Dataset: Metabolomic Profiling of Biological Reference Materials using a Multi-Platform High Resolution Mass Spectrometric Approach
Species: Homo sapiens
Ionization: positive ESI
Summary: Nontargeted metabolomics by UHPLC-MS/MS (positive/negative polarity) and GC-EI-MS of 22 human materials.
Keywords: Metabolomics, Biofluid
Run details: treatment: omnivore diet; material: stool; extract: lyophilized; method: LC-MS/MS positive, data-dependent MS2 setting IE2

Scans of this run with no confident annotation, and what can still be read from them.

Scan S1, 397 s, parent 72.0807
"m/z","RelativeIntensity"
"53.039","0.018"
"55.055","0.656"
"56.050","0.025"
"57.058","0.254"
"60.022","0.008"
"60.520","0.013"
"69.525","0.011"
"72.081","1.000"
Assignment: Likely formula C4H9N ([M+H]+, ion C4H10N+). Confidence 0.92.
Candidates, with the chance of each: Pyrrolidine, C1CCNC1 as [M+H]+: 0.19 | 1-amino-2-methylpropan-2-ol, CC(C)(O)CN as [M+H-H2O]+: 0.05 | none of these: 0.76
Assigned peaks: m/z 55.055 C4H7+ (NH3 lost) | m/z 72.081 C4H10N+ (precursor)

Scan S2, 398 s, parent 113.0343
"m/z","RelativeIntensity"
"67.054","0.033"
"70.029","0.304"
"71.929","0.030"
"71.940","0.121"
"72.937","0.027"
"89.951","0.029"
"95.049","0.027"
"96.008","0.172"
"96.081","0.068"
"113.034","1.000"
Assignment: Tentatively Uracil, O=c1cc[nH]c(=O)[nH]1 (C4H4N2O2, [M+H]+). Confidence 0.63.
Candidates for C4H4N2O2 [M+H]+, with the chance of each: Uracil, O=c1cc[nH]c(=O)[nH]1: 0.63 | none of these: 0.37
Assigned peaks: m/z 70.029 C3H4NO+ (HNCO lost) | m/z 96.008 C4H2NO2+ (NH3 lost) | m/z 113.034 C4H5N2O2+ (precursor)

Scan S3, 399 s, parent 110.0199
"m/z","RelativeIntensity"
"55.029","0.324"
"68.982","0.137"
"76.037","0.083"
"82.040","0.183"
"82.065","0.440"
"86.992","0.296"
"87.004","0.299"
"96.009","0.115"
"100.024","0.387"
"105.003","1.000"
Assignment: No formula scored well. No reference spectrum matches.

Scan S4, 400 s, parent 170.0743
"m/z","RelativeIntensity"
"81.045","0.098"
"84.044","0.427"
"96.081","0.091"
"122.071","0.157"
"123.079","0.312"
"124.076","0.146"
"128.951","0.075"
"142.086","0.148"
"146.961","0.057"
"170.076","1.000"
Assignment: Ion formula C7H12N3S+; adduct and structure open. A better scan would help confirm this.

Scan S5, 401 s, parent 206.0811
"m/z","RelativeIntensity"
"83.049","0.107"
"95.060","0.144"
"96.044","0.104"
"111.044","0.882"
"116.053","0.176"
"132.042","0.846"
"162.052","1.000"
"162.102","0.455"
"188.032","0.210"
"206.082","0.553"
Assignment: Best ion formula, uncertain: C11H12NO3+. The call may need more than this one scan.

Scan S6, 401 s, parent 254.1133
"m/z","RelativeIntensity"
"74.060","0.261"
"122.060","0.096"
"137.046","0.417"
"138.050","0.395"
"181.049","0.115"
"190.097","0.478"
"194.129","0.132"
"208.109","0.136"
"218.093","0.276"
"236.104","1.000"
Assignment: Likely formula C11H15N3O4 ([M+H]+, ion C11H16N3O4+).

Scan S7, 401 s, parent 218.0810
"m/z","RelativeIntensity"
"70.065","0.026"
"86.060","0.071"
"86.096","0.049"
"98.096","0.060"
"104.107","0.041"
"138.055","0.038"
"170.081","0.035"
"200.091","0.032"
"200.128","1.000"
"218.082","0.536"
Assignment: Low-mass fragments fit 86.060 C4H8NO+. No formula scored well. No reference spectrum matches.

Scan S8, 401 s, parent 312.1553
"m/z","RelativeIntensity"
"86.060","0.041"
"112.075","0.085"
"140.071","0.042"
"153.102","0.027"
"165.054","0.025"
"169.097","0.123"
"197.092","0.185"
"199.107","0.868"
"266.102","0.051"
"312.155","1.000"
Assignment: Best ion formula, uncertain: C14H22N3O5+. Confidence 0.89.
Candidates for C14H21N3O5 [M+H]+, with the chance of each: CC(=O)N1CCCC1C(=O)NCC(=O)N1CCCC1C(=O)O: 0.15 | none of these: 0.85
Assigned peaks: m/z 86.060 C4H8NO+ | m/z 112.075 C6H10NO+ | m/z 140.071 C7H10NO2+ | m/z 169.097 C8H13N2O2+ | m/z 197.092 C9H13N2O3+ | m/z 199.107 C9H15N2O3+ | m/z 266.102 C13H16NO5+ (CH6N2 lost) | m/z 312.155 C14H22N3O5+ (precursor)

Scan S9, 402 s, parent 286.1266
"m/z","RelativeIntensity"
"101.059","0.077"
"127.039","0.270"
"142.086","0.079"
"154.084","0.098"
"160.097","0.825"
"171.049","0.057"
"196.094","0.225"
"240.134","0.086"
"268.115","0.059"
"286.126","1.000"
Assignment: Best ion formula, uncertain: C11H21NNaO6+. Another ion of the same compound would help confirm this. Confidence 0.58.
Assigned peaks: m/z 101.059 C5H9O2+ | m/z 127.039 C6H7O3+ | m/z 142.086 C7H12NO2+ | m/z 154.084 C6H13NNaO2+ | m/z 160.097 C7H14NO3+ | m/z 196.094 C8H15NNaO3+ (C3H6O3 lost) | m/z 268.115 C11H19NNaO5+ (H2O lost) | m/z 286.126 C11H21NNaO6+ (precursor)

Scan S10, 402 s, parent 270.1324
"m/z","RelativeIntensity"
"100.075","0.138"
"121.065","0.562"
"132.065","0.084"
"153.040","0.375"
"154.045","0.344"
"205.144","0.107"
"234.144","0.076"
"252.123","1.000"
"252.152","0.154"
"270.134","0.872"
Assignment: Mass differences fit H2O to 252.123. Low-mass fragments fit 132.065 C5H10NO3+, 121.065 C8H9O+, 100.075 C5H10NO+. No formula scored well. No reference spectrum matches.

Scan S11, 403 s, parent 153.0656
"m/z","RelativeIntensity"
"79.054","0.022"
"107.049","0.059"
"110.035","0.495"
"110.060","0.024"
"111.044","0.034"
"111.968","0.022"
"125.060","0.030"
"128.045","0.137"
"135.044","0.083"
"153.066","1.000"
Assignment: Ion formula C7H9N2O2+; adduct and structure open.

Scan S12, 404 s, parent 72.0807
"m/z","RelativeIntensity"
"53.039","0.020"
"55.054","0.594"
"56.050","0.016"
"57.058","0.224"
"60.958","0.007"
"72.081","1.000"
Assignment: Likely formula C4H9N ([M+H]+, ion C4H10N+). Confidence 0.92.
Candidates, with the chance of each: Pyrrolidine, C1CCNC1 as [M+H]+: 0.19 | 1-amino-2-methylpropan-2-ol, CC(C)(O)CN as [M+H-H2O]+: 0.05 | none of these: 0.76
Assigned peaks: m/z 55.054 C4H7+ (NH3 lost) | m/z 72.081 C4H10N+ (precursor)

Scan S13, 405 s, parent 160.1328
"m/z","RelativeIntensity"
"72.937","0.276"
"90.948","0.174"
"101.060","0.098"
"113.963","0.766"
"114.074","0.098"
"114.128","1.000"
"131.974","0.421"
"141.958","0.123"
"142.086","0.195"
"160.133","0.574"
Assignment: Ion formula C8H18NO2+; adduct and structure open.

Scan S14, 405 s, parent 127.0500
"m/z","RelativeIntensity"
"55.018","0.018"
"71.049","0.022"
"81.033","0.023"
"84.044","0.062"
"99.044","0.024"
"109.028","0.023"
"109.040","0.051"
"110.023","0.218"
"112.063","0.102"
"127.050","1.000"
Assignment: [M+H]+ of C5H6N2O2, probably Thymine, Cc1cnc(O)nc1O. Likely class: Diazines. Confidence 0.87.
Candidates for C5H6N2O2 [M+H]+, with the chance of each: Thymine, Cc1cnc(O)nc1O: 0.87 | none of these: 0.13
Assigned peaks: m/z 55.018 C3H3O+ (C2H4N2O lost) | m/z 71.049 C4H7O+ (CN2O lost) | m/z 84.044 C4H6NO+ (HNCO lost) | m/z 109.040 C5H5N2O+ (H2O lost) | m/z 110.023 C5H4NO2+ (NH3 lost) | m/z 127.050 C5H7N2O2+ (precursor)

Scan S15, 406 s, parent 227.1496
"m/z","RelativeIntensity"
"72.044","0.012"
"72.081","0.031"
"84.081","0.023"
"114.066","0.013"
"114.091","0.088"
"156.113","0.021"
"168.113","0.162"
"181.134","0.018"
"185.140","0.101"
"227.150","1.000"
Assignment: Likely formula C10H18N4O2 ([M+H]+, ion C10H19N4O2+). Confidence 0.78.
Assigned peaks: m/z 72.044 C3H6NO+ | m/z 72.081 C4H10N+ | m/z 84.081 C5H10N+ | m/z 114.066 C4H8N3O+ | m/z 114.091 C6H12NO+ | m/z 156.113 C7H14N3O+ (C3H5NO lost) | m/z 168.113 C8H14N3O+ (C2H5NO lost) | m/z 185.140 C8H17N4O+ (C2H2O lost) | m/z 227.150 C10H19N4O2+ (precursor)

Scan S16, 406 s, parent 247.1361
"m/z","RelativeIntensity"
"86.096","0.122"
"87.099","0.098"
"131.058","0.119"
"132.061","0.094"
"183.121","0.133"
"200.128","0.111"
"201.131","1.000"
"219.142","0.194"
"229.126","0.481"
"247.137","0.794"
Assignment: Mass differences fit H2O to 229.126, CO to 219.142, CH2O2 to 201.131, CH2O2 + H2O to 183.121. No formula scored well. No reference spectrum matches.

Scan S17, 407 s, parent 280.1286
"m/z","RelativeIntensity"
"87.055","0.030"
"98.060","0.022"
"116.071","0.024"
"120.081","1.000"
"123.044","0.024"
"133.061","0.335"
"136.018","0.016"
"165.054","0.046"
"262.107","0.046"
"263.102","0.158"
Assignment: Likely Phe-Asn, NC(=O)CC(NC(=O)C(N)Cc1ccccc1)C(=O)O or a close isomer (C13H17N3O4, [M+H]+). Likely class: Carboxylic acids and derivatives. Confidence 0.71.
Candidates for C13H17N3O4 [M+H]+, with the chance of each: Phe-Asn, NC(=O)CC(NC(=O)C(N)Cc1ccccc1)C(=O)O: 0.71 | none of these: 0.29
Assigned peaks: m/z 120.081 C8H10N+ | m/z 133.061 C4H9N2O3+ | m/z 165.054 C9H9O3+ | m/z 263.102 C13H15N2O4+ (NH3 lost)

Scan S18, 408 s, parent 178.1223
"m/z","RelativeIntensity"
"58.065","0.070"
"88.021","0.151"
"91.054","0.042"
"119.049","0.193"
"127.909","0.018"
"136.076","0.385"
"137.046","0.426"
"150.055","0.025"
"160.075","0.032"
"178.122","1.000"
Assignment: Likely formula C11H15NO ([M+H]+, ion C11H16NO+). Confidence 0.84.
Candidates for C11H17NO2 [M+H-H2O]+, with the chance of each: CC(C)NCC(O)c1ccccc1O (in silico): 0.12 | Deterenol, CC(C)NCC(O)c1ccc(O)cc1: 0.06 | Metaterol, CC(C)NCC(O)c1cccc(O)c1: 0.03 | none of these: 0.79
Assigned peaks: m/z 58.065 C3H8N+ | m/z 91.054 C7H7+ (C4H9NO lost) | m/z 119.049 C8H7O+ (C3H9N lost) | m/z 136.076 C8H10NO+ (C3H6 lost) | m/z 178.122 C11H16NO+ (precursor)

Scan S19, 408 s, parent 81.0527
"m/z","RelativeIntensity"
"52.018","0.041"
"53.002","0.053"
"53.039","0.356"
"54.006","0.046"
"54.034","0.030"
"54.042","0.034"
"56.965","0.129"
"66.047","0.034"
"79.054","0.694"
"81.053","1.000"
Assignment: No formula scored well. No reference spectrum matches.

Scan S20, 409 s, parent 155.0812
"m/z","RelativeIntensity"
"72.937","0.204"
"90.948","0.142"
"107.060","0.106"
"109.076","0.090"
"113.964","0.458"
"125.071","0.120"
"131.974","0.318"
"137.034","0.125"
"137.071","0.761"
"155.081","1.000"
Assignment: Likely formula C7H10N2O2 ([M+H]+, ion C7H11N2O2+).

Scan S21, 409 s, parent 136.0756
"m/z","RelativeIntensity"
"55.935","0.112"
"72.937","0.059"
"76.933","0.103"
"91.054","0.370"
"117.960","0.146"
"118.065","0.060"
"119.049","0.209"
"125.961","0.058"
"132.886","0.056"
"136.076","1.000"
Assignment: Ion formula C8H10NO+; adduct and structure open.

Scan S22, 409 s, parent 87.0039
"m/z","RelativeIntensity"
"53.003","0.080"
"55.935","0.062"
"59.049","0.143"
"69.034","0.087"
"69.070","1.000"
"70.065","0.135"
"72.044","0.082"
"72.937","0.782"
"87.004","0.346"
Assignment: No formula scored well. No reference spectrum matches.

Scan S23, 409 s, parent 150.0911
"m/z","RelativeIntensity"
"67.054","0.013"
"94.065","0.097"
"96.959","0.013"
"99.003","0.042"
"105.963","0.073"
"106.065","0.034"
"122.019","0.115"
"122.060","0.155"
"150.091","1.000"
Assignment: Best ion formula, uncertain: C9H12NO+. Confidence 0.87.
Assigned peaks: m/z 67.054 C5H7+ (C4H5NO lost) | m/z 94.065 C6H8N+ (C3H4O lost) | m/z 106.065 C7H8N+ (C2H4O lost) | m/z 122.060 C7H8NO+ (C2H4 lost) | m/z 150.091 C9H12NO+ (precursor)

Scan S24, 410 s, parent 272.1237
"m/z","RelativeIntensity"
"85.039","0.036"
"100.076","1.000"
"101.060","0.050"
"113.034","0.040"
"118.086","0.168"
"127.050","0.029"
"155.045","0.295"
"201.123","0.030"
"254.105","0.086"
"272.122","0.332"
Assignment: Likely formula C11H17N3O5 ([M+H]+, ion C11H18N3O5+). Confidence 0.84.
Assigned peaks: m/z 100.076 C5H10NO+ | m/z 101.060 C5H9O2+ | m/z 118.086 C5H12NO2+ | m/z 155.045 C6H7N2O3+ | m/z 272.122 C11H18N3O5+ (precursor)

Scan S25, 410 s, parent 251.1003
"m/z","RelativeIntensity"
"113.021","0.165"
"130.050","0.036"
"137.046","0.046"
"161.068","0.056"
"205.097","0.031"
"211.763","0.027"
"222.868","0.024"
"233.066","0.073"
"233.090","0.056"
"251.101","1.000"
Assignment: Best ion formula, uncertain: C10H16N2NaO4+. A better scan would help confirm this. Confidence 0.51.
Assigned peaks: m/z 113.021 C3H6NaO3+ | m/z 130.050 C5H8NO3+ | m/z 161.068 C7H10N2NaO+ (C3H6O3 lost) | m/z 251.101 C10H16N2NaO4+ (precursor)

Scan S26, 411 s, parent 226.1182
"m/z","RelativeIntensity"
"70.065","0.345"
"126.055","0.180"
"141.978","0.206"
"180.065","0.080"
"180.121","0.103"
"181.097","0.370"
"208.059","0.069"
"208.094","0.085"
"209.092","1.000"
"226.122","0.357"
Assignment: Likely formula C10H15N3O3 ([M+H]+, ion C10H16N3O3+). Likely class: Carboxylic acids and derivatives. Confidence 0.85.
Assigned peaks: m/z 70.065 C4H8N+ | m/z 126.055 C6H8NO2+ | m/z 180.065 C9H10NO3+ (CH6N2 lost) | m/z 181.097 C9H13N2O2+ (CH3NO lost) | m/z 209.092 C10H13N2O3+ (NH3 lost)

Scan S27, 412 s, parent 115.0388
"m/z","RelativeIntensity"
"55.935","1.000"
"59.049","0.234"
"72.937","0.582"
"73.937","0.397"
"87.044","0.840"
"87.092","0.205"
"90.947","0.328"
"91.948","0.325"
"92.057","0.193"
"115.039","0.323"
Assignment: Ion formula C5H7O3+; adduct and structure open. A better scan would help confirm this. Much of the strong signal is not assigned to this ion.

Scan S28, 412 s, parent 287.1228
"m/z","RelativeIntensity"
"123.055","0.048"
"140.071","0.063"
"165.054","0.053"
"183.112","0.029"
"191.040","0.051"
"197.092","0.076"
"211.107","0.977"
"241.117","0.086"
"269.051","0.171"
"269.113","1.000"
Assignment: Ion formula C12H19N2O6+; adduct and structure open. A better scan would help confirm this. Confidence 0.90.
Assigned peaks: m/z 123.055 C6H7N2O+ | m/z 140.071 C7H10NO2+ | m/z 165.054 C9H9O3+ | m/z 197.092 C9H13N2O3+ (C3H6O3 lost) | m/z 211.107 C10H15N2O3+ (C2H4O3 lost) | m/z 241.117 C11H17N2O4+ (CH2O2 lost) | m/z 269.113 C12H17N2O5+ (H2O lost)

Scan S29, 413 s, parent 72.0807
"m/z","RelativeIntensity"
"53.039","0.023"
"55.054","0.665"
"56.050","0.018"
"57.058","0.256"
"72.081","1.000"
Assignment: Likely formula C4H9N ([M+H]+, ion C4H10N+). Confidence 0.92.
Candidates, with the chance of each: Pyrrolidine, C1CCNC1 as [M+H]+: 0.38 | 1-amino-2-methylpropan-2-ol, CC(C)(O)CN as [M+H-H2O]+: 0.05 | none of these: 0.57
Assigned peaks: m/z 55.054 C4H7+ (NH3 lost) | m/z 72.081 C4H10N+ (precursor)

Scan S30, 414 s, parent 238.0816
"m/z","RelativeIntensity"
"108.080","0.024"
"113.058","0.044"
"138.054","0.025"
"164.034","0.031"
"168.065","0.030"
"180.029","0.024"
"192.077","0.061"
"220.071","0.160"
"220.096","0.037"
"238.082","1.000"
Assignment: Likely formula C10H11N3O4 ([M+H]+, ion C10H12N3O4+). Likely class: Carboxylic acids and derivatives. Confidence 0.84.
Assigned peaks: m/z 108.080 C7H10N+ | m/z 138.054 C7H8NO2+ | m/z 164.034 C8H6NO3+ (C2H6N2O lost) | m/z 168.065 C8H10NO3+ (C2H2N2O lost) | m/z 180.029 C8H6NO4+ (C2H6N2 lost) | m/z 192.077 C9H10N3O2+ (CH2O2 lost) | m/z 220.071 C10H10N3O3+ (H2O lost) | m/z 238.082 C10H12N3O4+ (precursor)

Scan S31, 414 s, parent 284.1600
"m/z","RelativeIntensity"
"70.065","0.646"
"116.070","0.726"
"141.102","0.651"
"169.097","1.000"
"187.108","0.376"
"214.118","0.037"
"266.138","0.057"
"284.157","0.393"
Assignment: Likely Pro-Ala-Pro, CC(NC(=O)C1CCCN1)C(=O)N1CCCC1C(=O)O or a close isomer (C13H21N3O4, [M+H]+). Confidence 0.73.
Candidates for C13H21N3O4 [M+H]+, with the chance of each: Pro-Ala-Pro, CC(NC(=O)C1CCCN1)C(=O)N1CCCC1C(=O)O: 0.73 | Ala-Pro-Pro, CC(N)C(=O)N1CCCC1C(=O)N1CCCC1C(=O)O: 0.04 | none of these: 0.23
Assigned peaks: m/z 70.065 C4H8N+ | m/z 116.070 C5H10NO2+ | m/z 141.102 C7H13N2O+ | m/z 169.097 C8H13N2O2+ | m/z 187.108 C8H15N2O3+ (C5H7NO lost) | m/z 284.157 C13H22N3O4+ (precursor)

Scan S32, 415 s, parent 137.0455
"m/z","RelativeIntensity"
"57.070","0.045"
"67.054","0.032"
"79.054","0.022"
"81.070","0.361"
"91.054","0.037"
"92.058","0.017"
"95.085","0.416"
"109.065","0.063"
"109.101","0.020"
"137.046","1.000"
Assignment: Likely formula C5H4N4O ([M+H]+, ion C5H5N4O+).

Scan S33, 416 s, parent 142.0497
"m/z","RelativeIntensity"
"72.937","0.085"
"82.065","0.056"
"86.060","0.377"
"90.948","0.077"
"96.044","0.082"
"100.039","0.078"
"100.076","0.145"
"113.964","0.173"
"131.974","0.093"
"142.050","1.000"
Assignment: Best ion formula, uncertain: C6H8NO3+. Confidence 0.78.
Assigned peaks: m/z 86.060 C4H8NO+ (C2O2 lost) | m/z 96.044 C5H6NO+ (CH2O2 lost) | m/z 100.039 C4H6NO2+ (C2H2O lost) | m/z 142.050 C6H8NO3+ (precursor)

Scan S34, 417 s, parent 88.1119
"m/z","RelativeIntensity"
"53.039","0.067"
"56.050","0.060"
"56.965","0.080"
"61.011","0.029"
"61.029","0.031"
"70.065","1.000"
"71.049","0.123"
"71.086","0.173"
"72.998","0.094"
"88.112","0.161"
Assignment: Ion formula C5H14N+; adduct and structure open.
